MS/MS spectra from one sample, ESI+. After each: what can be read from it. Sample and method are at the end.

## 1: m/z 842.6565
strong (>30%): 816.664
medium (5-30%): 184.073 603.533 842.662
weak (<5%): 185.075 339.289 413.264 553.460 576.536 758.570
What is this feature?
Best ion formula, uncertain: C48H93NO8P+. This scan alone may not settle the call. (p = 0.54). Retention time: 8.3 min.
Peak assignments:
- 184.073 C5H15NO4P+
- 603.533 C39H71O4+
- 842.662 C48H93NO8P+ (precursor)

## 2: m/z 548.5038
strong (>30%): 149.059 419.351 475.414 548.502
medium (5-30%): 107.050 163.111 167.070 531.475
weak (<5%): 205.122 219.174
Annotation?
Likely Irganox 1076, CCCCCCCCCCCCCCCCCCOC(=O)CCc1cc(C(C)(C)C)c(O)c(C(C)(C)C)c1 or a close isomer (C35H62O3, [M+NH4]+). Likely class: Fatty Acyls. (p = 0.77). Retention time: 8.3 min.
Chance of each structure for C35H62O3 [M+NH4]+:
- Irganox 1076, CCCCCCCCCCCCCCCCCCOC(=O)CCc1cc(C(C)(C)C)c(O)c(C(C)(C)C)c1, p=0.77
- octadecyl 3-(2,3-ditert-butyl-4-hydroxyphenyl)propanoate, CCCCCCCCCCCCCCCCCCOC(=O)CCc1ccc(O)c(C(C)(C)C)c1C(C)(C)C, p=0.03
- not listed, p=0.20
Peak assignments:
- 107.050 C7H7O+
- 149.059 C9H9O2+
- 163.111 C11H15O+
- 167.070 C9H11O3+
- 419.351 C27H47O3+
- 475.414 C31H55O3+
- 531.475 C35H63O3+
- 548.502 C35H66NO3+ (precursor)

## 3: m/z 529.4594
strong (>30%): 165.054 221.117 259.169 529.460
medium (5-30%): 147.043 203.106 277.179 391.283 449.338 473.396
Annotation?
Tentatively CCCCCCCCCCCCCCCCCCOC(=O)C=Cc1cc(C(C)(C)C)c(O)c(C(C)(C)C)c1 or a related isomer (C35H60O3, [M+H]+). (p = 0.66). Retention time: 8.4 min.
Chance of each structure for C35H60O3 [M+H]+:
- CCCCCCCCCCCCCCCCCCOC(=O)C=Cc1cc(C(C)(C)C)c(O)c(C(C)(C)C)c1, p=0.66
- not listed, p=0.34
Peak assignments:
- 147.043 C9H7O2+
- 165.054 C9H9O3+
- 203.106 C13H15O2+
- 221.117 C13H17O3+
- 259.169 C17H23O2+
- 277.179 C17H25O3+
- 473.396 C31H53O3+
- 529.460 C35H61O3+ (precursor)

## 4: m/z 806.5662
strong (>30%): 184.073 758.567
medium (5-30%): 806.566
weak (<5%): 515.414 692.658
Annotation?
Best ion formula, uncertain: C46H81NO8P+. Retention time: 8.4 min.

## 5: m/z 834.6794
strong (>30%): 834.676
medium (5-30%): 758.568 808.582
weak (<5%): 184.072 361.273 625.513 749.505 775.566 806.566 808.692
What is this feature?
The ion is C48H93NNaO8+. Another ion of the same compound would help confirm this. Retention time: 8.4 min.

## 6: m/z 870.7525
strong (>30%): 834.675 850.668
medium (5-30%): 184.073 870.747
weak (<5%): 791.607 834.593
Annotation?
Best ion formula, uncertain: C55H100NO6+. This scan alone may not settle the call. Much of the strong signal is not assigned to this ion. Retention time: 8.4 min.

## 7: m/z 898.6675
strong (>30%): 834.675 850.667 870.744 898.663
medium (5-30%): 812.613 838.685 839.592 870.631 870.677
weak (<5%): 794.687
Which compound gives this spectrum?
Best ion formula, uncertain: C52H94NNaO7P+. Another ion of the same compound would help confirm this. Retention time: 8.5 min.

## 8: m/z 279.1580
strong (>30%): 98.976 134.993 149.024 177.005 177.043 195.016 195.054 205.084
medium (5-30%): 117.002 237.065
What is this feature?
The ion is C16H23O4+. Much of the strong signal is not assigned to this ion. Retention time: 8.5 min.

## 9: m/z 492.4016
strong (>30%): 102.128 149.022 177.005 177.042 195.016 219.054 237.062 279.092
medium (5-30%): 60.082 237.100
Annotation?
Best ion formula, uncertain: C30H54NO4+. This scan alone may not settle the call. Retention time: 8.5 min.

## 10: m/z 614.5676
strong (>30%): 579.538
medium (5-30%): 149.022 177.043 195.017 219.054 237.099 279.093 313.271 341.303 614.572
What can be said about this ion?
The ion is C37H76NO5+. This scan alone may not settle the call. Retention time: 8.5 min.

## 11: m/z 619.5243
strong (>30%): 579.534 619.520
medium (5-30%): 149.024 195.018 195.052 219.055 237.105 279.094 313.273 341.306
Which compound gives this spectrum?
Best ion formula, uncertain: C37H72NaO5+. Retention time: 8.5 min.
Peak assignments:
- 313.273 C19H37O3+
- 341.306 C21H41O3+
- 619.520 C37H72NaO5+ (precursor)

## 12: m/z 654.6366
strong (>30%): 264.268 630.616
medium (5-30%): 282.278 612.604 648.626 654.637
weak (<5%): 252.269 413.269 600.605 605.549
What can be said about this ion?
Best ion formula, uncertain: C41H84NO4+. Much of the strong signal is not assigned to this ion. Retention time: 8.5 min.

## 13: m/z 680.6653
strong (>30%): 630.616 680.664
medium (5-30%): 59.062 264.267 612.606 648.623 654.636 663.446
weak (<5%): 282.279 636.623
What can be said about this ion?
Likely inorganic or metal-containing ion. This scan alone may not settle the call. (p = 0.78). Retention time: 8.5 min.

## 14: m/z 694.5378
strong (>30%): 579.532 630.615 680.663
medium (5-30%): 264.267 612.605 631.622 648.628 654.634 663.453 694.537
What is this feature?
Best ion formula, uncertain: C37H77NO8P+. This scan alone may not settle the call. Much of the strong signal is not assigned to this ion. Retention time: 8.5 min.

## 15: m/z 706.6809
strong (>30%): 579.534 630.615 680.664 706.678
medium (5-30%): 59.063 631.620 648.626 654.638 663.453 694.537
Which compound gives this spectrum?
Tentative formulas, best first: C44H88N3O3+ (score 0.43, explains 59%). Retention time: 8.5 min.

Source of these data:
Organism: Homo sapiens
Run details: material: plasma
Data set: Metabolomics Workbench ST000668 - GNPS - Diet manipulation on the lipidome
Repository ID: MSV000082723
